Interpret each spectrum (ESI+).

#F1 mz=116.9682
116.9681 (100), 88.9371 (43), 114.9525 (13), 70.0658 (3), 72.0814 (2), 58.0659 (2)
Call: Reads as inorganic or metal-containing ion. (p = 0.80). Eluted at 402 s.

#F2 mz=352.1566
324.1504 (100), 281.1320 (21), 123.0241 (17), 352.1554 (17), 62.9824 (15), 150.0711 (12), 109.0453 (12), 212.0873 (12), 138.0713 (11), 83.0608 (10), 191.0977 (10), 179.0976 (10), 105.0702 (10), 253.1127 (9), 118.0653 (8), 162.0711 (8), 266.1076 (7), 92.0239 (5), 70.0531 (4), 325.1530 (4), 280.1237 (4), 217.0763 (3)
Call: Fragments with one fitting formula: 118.0653 C8H8N+, 105.0702 C8H9+, 83.0608 C4H7N2+. No formula scored well. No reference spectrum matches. Eluted at 406 s.

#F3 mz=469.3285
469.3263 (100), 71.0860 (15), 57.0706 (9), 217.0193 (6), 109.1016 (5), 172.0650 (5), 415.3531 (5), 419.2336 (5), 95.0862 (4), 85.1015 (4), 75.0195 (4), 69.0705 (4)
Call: Fragments with one fitting formula: 109.1016 C8H13+, 95.0862 C7H11+, 85.1015 C6H13+, 71.0860 C5H11+, 69.0705 C5H9+. No formula scored well. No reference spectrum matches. Eluted at 402 s.

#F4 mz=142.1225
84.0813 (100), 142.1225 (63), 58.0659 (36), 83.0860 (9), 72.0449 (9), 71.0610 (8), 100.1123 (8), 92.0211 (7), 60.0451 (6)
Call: Likely formula C8H15NO ([M+H]+, ion C8H16NO+). (p = 0.71). Eluted at 404 s.
Annotated peaks: 142.1225 = C8H16NO+ (precursor); 100.1123 = C6H14N+ (loss of C2H2O); 84.0813 = C5H10N+ (loss of C3H6O); 83.0860 = C6H11+ (loss of C2H5NO); 72.0449 = C3H6NO+ (loss of C5H10); 60.0451 = C2H6NO+ (loss of C6H10); 58.0659 = C3H8N+ (loss of C5H8O)

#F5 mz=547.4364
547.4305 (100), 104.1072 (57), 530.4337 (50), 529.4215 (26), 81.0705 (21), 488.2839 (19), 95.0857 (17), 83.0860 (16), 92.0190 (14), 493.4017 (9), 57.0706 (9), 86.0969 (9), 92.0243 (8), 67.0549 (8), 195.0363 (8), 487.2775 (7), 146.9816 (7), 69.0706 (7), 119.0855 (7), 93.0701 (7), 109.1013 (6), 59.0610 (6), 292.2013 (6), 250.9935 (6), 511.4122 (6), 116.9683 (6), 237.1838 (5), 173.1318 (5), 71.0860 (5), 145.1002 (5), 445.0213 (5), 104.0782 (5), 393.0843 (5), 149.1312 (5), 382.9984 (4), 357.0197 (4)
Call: Fragments with one fitting formula: 119.0855 C9H11+, 109.1013 C8H13+, 104.1072 C5H14NO+, 95.0857 C7H11+, 93.0701 C7H9+, 92.0243 C4H2N3+, 86.0969 C5H12N+, 83.0860 C6H11+, 81.0705 C6H9+, 71.0860 C5H11+, 67.0549 C5H7+, 59.0610 C2H7N2+. Often a marker: 104.1072 (choline), 86.0969 (leucine or isoleucine immonium); isomers are possible. No formula scored well. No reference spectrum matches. Eluted at 411 s.

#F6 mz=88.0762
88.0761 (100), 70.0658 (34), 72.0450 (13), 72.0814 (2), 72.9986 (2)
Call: Likely formula C4H9NO ([M+H]+, ion C4H10NO+). (p = 0.83). Eluted at 403 s.
Annotated peaks: 88.0761 = C4H10NO+ (precursor); 72.0450 = C3H6NO+ (loss of CH4); 70.0658 = C4H8N+ (loss of H2O)

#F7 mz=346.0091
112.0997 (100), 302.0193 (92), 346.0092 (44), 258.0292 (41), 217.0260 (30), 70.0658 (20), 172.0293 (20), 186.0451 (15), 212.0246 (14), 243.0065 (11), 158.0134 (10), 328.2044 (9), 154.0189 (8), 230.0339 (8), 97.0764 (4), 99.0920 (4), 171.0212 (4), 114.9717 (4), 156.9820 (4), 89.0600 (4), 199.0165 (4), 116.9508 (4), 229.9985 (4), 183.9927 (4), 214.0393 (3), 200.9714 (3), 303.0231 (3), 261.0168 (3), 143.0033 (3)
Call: Mass differences fit CO2 to 302.0193. Fragments with one fitting formula: 70.0658 C4H8N+. Often a marker: 70.0658 (proline immonium); isomers are possible. No formula scored well. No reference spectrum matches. Eluted at 403 s.

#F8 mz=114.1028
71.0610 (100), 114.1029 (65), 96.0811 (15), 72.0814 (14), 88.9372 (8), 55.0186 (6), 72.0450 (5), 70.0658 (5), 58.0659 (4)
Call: Likely formula C5H11N3 ([M+H]+, ion C5H12N3+). (p = 0.73). Eluted at 404 s.
Annotated peaks: 114.1029 = C5H12N3+ (precursor); 72.0814 = C4H10N+ (loss of CH2N2); 71.0610 = C3H7N2+ (loss of C2H5N); 70.0658 = C4H8N+ (loss of CH4N2); 58.0659 = C3H8N+ (loss of C2H4N2)

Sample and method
MS platform: Q-Exactive MS
Study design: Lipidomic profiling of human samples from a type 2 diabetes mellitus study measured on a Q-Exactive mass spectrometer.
Run type: pooled QC
Title: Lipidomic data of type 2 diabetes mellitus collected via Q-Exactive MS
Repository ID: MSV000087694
